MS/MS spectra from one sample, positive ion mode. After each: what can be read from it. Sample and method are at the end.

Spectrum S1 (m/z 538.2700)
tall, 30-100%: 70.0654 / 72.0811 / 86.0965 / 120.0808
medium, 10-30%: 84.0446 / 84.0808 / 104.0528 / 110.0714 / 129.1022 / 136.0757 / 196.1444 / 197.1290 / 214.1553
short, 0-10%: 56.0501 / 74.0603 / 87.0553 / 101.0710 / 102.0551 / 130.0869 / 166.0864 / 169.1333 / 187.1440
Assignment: Likely formula C25H39N5O6S ([M+H]+, ion C25H40N5O6S+). Class: Polypeptides. This scan alone may not settle the call. Confidence 0.89. Eluted at 3.2 min.
Peak assignments: m/z 214.1553 C10H20N3O2+ | m/z 197.1290 C10H17N2O2+ | m/z 196.1444 C10H18N3O+ | m/z 187.1440 C9H19N2O2+ | m/z 169.1333 C9H17N2O+ | m/z 166.0864 C9H12NO2+ | m/z 136.0757 C8H10NO+ | m/z 130.0869 C6H12NO2+ | m/z 129.1022 C6H13N2O+ | m/z 120.0808 C8H10N+ | m/z 110.0714 C5H8N3+ | m/z 104.0528 C4H10NS+ | m/z 102.0551 C4H8NO2+ | m/z 101.0710 C4H9N2O+ | m/z 87.0553 C3H7N2O+ | m/z 86.0965 C5H12N+ | m/z 84.0808 C5H10N+ | m/z 84.0446 C4H6NO+ | m/z 74.0603 C3H8NO+ | m/z 72.0811 C4H10N+ | m/z 70.0654 C4H8N+ | m/z 56.0501 C3H6N+

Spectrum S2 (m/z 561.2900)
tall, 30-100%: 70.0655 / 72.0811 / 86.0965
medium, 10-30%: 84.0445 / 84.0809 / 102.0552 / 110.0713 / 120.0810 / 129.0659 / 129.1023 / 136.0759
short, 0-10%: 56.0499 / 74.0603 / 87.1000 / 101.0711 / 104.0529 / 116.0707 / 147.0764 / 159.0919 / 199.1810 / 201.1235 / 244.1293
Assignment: Low-mass fragments fit 159.0919 C10H11N2+, 147.0764 C5H11N2O3+, 136.0759 C8H10NO+, 129.1023 C6H13N2O+, 129.0659 C5H9N2O2+, 120.0810 C8H10N+, 116.0707 C5H10NO2+, 110.0713 C5H8N3+, 102.0552 C4H8NO2+, 101.0711 C4H9N2O+, 86.0965 C5H12N+, 84.0809 C5H10N+, 84.0445 C4H6NO+, 74.0603 C3H8NO+, 72.0811 C4H10N+, 70.0655 C4H8N+, 56.0499 C3H6N+. Often a marker: 136.0759 (tyrosine immonium), 120.0810 (phenylalanine immonium), 110.0713 (histidine immonium); isomers are possible. Eluted at 3.5 min.

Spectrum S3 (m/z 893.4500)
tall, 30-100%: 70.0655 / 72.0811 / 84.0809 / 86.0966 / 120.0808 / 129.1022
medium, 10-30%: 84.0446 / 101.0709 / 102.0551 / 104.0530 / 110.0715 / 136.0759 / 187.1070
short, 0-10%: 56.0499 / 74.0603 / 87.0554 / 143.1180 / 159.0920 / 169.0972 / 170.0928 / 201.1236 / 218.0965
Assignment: Low-mass fragments fit 169.0972 C8H13N2O2+, 159.0920 C10H11N2+, 143.1180 C7H15N2O+, 136.0759 C8H10NO+, 129.1022 C6H13N2O+, 120.0808 C8H10N+, 110.0715 C5H8N3+, 102.0551 C4H8NO2+, 101.0709 C4H9N2O+, 87.0554 C3H7N2O+, 86.0966 C5H12N+, 84.0809 C5H10N+, 84.0446 C4H6NO+, 74.0603 C3H8NO+, 72.0811 C4H10N+, 70.0655 C4H8N+, 56.0499 C3H6N+. Often a marker: 136.0759 (tyrosine immonium), 120.0808 (phenylalanine immonium), 110.0715 (histidine immonium); isomers are possible. Eluted at 4.1 min.

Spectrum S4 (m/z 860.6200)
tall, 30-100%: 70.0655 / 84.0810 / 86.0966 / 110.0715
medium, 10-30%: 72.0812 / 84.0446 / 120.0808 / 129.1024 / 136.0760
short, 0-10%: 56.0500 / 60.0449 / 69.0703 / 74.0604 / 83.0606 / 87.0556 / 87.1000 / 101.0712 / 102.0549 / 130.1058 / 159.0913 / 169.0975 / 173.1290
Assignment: Low-mass fragments fit 159.0913 C10H11N2+, 136.0760 C8H10NO+, 129.1024 C6H13N2O+, 120.0808 C8H10N+, 110.0715 C5H8N3+, 102.0549 C4H8NO2+, 101.0712 C4H9N2O+, 87.0556 C3H7N2O+, 86.0966 C5H12N+, 84.0810 C5H10N+, 84.0446 C4H6NO+, 74.0604 C3H8NO+, 72.0812 C4H10N+, 70.0655 C4H8N+, 69.0703 C5H9+, 60.0449 C2H6NO+, 56.0500 C3H6N+. Often a marker: 136.0760 (tyrosine immonium), 120.0808 (phenylalanine immonium), 110.0715 (histidine immonium); isomers are possible. Eluted at 4.4 min.

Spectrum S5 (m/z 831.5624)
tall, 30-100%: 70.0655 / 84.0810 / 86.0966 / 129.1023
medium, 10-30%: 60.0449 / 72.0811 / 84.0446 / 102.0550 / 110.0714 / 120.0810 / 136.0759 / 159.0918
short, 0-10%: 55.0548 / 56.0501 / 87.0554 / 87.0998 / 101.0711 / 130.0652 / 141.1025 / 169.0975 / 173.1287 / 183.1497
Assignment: Low-mass fragments fit 169.0975 C8H13N2O2+, 159.0918 C10H11N2+, 141.1025 C7H13N2O+, 136.0759 C8H10NO+, 130.0652 C9H8N+, 129.1023 C6H13N2O+, 120.0810 C8H10N+, 110.0714 C5H8N3+, 102.0550 C4H8NO2+, 101.0711 C4H9N2O+, 87.0554 C3H7N2O+, 86.0966 C5H12N+, 84.0810 C5H10N+, 84.0446 C4H6NO+, 72.0811 C4H10N+, 70.0655 C4H8N+, 60.0449 C2H6NO+, 56.0501 C3H6N+. Often a marker: 136.0759 (tyrosine immonium), 120.0810 (phenylalanine immonium), 110.0714 (histidine immonium); isomers are possible. Eluted at 4.4 min.

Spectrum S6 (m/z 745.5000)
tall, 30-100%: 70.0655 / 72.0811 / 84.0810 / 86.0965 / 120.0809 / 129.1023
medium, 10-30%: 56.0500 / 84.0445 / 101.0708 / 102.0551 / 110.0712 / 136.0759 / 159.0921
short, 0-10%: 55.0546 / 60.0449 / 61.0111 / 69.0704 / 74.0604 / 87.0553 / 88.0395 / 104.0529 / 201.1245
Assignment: Low-mass fragments fit 159.0921 C10H11N2+, 136.0759 C8H10NO+, 129.1023 C6H13N2O+, 120.0809 C8H10N+, 110.0712 C5H8N3+, 102.0551 C4H8NO2+, 101.0708 C4H9N2O+, 87.0553 C3H7N2O+, 86.0965 C5H12N+, 84.0810 C5H10N+, 84.0445 C4H6NO+, 74.0604 C3H8NO+, 72.0811 C4H10N+, 70.0655 C4H8N+, 56.0500 C3H6N+, 55.0546 C4H7+. Often a marker: 136.0759 (tyrosine immonium), 120.0809 (phenylalanine immonium), 110.0712 (histidine immonium); isomers are possible. Formula candidates: C42H69N2O9+ 0.24. Eluted at 4.9 min.

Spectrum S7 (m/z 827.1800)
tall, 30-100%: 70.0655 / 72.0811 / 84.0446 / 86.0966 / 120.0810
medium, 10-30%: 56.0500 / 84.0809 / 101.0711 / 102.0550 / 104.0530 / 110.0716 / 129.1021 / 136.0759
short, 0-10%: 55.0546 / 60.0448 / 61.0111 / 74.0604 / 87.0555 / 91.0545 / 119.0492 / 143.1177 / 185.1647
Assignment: Low-mass fragments fit 136.0759 C8H10NO+, 129.1021 C6H13N2O+, 120.0810 C8H10N+, 110.0716 C5H8N3+, 102.0550 C4H8NO2+, 101.0711 C4H9N2O+, 86.0966 C5H12N+, 84.0809 C5H10N+, 84.0446 C4H6NO+, 74.0604 C3H8NO+, 72.0811 C4H10N+, 70.0655 C4H8N+, 60.0448 C2H6NO+, 56.0500 C3H6N+, 55.0546 C4H7+. Often a marker: 136.0759 (tyrosine immonium), 120.0810 (phenylalanine immonium), 110.0716 (histidine immonium); isomers are possible. Eluted at 5.1 min.

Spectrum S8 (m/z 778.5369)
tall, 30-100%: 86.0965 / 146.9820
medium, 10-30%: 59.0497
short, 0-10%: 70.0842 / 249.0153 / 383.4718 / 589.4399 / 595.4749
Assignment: A weak lead: PC 34:3, C42H78NO8P, [M+Na]+. Confidence 0.60. Eluted at 7.5 min.
Peak assignments: m/z 595.4749 C39H63O4+ | m/z 589.4399 C36H62O4P+ | m/z 146.9820 C2H5NaO4P+ | m/z 86.0965 C5H12N+ | m/z 59.0497 C3H7O+

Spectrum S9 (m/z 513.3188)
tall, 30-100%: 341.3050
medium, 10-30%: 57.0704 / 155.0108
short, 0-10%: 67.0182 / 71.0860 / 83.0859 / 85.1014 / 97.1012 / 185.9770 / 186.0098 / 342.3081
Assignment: A weak lead: LPG 18:0, C24H49O9P, [M+H]+. Confidence 0.69. Eluted at 7.5 min.
Peak assignments: m/z 341.3050 C21H41O3+ | m/z 155.0108 C3H8O5P+ | m/z 97.1012 C7H13+ | m/z 85.1014 C6H13+ | m/z 83.0859 C6H11+ | m/z 71.0860 C5H11+ | m/z 67.0182 C4H3O+ | m/z 57.0704 C4H9+

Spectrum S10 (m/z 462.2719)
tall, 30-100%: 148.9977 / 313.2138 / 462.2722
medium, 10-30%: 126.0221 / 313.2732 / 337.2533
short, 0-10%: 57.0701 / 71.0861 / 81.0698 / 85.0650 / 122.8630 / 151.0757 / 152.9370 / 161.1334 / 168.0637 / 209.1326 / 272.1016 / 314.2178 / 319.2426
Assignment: Low-mass fragments fit 85.0650 C5H9O+, 81.0698 C6H9+, 71.0861 C5H11+, 57.0701 C4H9+. Eluted at 7.5 min.

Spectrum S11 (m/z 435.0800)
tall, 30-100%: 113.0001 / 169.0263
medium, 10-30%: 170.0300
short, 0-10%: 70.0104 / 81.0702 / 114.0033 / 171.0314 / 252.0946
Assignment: Low-mass fragments fit 81.0702 C6H9+. Formula candidates: C16H20ClN2O10+ 0.10. Eluted at 7.5 min.

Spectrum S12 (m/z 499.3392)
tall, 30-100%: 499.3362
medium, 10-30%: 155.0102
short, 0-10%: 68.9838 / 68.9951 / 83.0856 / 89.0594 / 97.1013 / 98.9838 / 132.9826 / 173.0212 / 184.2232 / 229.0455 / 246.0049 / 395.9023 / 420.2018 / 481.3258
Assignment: Low-mass fragments fit 97.1013 C7H13+, 89.0594 C4H9O2+, 83.0856 C6H11+. Formula candidates: C29H48NaO5+ 0.36. Eluted at 7.8 min.

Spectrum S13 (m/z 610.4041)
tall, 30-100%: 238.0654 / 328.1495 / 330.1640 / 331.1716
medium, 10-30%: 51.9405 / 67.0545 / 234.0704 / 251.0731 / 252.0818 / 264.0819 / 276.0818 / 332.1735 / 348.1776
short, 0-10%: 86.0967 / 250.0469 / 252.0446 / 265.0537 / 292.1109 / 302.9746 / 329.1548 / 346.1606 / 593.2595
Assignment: Low-mass fragments fit 86.0967 C5H12N+, 67.0545 C5H7+. Eluted at 7.9 min.

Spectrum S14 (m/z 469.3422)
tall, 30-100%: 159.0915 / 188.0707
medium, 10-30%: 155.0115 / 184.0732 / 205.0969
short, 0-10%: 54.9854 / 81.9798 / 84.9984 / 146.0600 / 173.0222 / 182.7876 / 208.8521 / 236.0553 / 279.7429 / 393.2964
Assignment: Likely formula C29H44N2O3 ([M+H]+, ion C29H45N2O3+). Class: Carboxylic acids and derivatives. This scan alone may not settle the call. Confidence 0.90. Eluted at 8.0 min.
Peak assignments: m/z 205.0969 C11H13N2O2+ | m/z 188.0707 C11H10NO2+ | m/z 159.0915 C10H11N2+ | m/z 146.0600 C9H8NO+

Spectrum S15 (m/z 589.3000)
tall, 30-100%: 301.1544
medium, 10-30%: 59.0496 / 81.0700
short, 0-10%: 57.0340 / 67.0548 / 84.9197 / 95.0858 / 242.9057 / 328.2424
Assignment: [M+H]+ of C33H40N4O6; best candidate, uncertain: CCC1=C(C)C(=Cc2[nH]c(Cc3[nH]c(C=C4NC(=O)C(C)=C4CC)c(C)c3CCC(=O)O)c(CCC(=O)O)c2C)NC1=O. Confidence 0.59. Eluted at 8.9 min.
Peak assignments: m/z 301.1544 C17H21N2O3+ | m/z 95.0858 C7H11+ | m/z 81.0700 C6H9+ | m/z 67.0548 C5H7+ | m/z 59.0496 C3H7O+ | m/z 57.0340 C3H5O+

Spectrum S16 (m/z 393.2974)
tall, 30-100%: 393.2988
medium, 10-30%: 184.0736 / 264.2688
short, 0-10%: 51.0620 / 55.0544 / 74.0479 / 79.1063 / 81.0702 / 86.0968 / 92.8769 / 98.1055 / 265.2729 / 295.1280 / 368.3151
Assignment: Low-mass fragments fit 86.0968 C5H12N+, 81.0702 C6H9+, 55.0544 C4H7+. Eluted at 9.0 min.

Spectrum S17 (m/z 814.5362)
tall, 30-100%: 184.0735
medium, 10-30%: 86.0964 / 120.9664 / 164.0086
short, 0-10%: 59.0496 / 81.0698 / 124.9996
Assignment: Best ion formula, uncertain: C45H78NNaO8P+. This ion alone may not settle the call. Confidence 0.80. Eluted at 9.0 min.
Peak assignments: m/z 164.0086 C2H8NNaO4P+ | m/z 86.0964 C5H12N+ | m/z 59.0496 C3H7O+

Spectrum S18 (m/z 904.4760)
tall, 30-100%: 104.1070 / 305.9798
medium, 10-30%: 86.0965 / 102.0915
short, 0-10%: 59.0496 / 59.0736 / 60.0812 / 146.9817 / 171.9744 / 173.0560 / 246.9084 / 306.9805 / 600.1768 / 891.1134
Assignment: Low-mass fragments fit 104.1070 C5H14NO+, 102.0915 C5H12NO+, 86.0965 C5H12N+. Often a marker: 104.1070 (choline), 86.0965 (leucine or isoleucine immonium); isomers are possible. Eluted at 9.1 min.

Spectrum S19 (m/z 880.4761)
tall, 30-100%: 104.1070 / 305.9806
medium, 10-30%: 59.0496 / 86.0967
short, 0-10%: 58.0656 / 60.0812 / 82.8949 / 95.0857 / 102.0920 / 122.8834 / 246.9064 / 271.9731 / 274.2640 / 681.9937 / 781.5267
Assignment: Low-mass fragments fit 104.1070 C5H14NO+, 102.0920 C5H12NO+, 86.0967 C5H12N+, 59.0496 C3H7O+. Often a marker: 104.1070 (choline); isomers are possible. Eluted at 9.2 min.

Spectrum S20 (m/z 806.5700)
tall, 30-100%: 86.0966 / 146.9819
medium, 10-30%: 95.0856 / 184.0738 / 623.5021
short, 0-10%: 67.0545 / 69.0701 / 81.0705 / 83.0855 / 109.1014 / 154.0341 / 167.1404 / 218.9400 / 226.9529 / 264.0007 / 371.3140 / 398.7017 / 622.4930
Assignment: Likely formula C44H82NO8P ([M+Na]+, ion C44H82NNaO8P+). Class: Glycerophospholipids. Confidence 0.80. Eluted at 11.8 min.
Peak assignments: m/z 146.9819 C2H5NaO4P+ | m/z 109.1014 C8H13+ | m/z 95.0856 C7H11+ | m/z 86.0966 C5H12N+ | m/z 81.0705 C6H9+

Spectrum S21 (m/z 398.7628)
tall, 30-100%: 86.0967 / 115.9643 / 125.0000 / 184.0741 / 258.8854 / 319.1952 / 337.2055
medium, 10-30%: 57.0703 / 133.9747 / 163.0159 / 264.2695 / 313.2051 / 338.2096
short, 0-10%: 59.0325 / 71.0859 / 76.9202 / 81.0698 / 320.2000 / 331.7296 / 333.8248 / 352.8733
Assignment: Low-mass fragments fit 86.0967 C5H12N+, 81.0698 C6H9+, 71.0859 C5H11+, 57.0703 C4H9+. Eluted at 11.9 min.

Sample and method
Sample origin: Mus musculus
Mass spectrometer: Q Exactive
Sample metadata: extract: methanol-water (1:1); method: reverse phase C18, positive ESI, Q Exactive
Project: ABX 3D Mouse Plates 1-16
Tags: 3DMouse
Accession: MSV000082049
